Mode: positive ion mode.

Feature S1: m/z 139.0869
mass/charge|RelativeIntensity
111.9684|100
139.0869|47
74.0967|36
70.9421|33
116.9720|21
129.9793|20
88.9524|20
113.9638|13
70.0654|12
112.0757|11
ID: Mass differences fit HCN to 112.0757. Tentative composition C7H11N2O+. The call may need more than this one scan. Some main peaks are unassigned, so the spectrum may be mixed. Retention 0.3 min.

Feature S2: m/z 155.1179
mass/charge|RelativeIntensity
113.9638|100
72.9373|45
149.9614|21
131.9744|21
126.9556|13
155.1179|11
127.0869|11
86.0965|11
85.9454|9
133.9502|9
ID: Mass differences fit C2H4 to 127.0869. Tentative composition C8H15N2O+. The call may need more than this one scan. Some main peaks are unassigned, so the spectrum may be mixed. Retention 0.4 min.

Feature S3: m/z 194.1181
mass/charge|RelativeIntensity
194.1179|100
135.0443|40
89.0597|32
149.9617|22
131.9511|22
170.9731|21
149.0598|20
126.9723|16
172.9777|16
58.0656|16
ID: Mass differences fit C2H7N to 149.0598, C3H9N to 135.0443. Tentative composition C11H16NO2+. The call may need more than this one scan. Retention 0.4 min.

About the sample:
Instrument: Q Exactive
Study design: Pilot test of skin swab samples from people analysed by untargeted LC-MS/MS.
Run type: blank
Method: Q Exactive, LC-MS/MS
Data set: CMI Loreal pilot swab samples test
Tags: skin
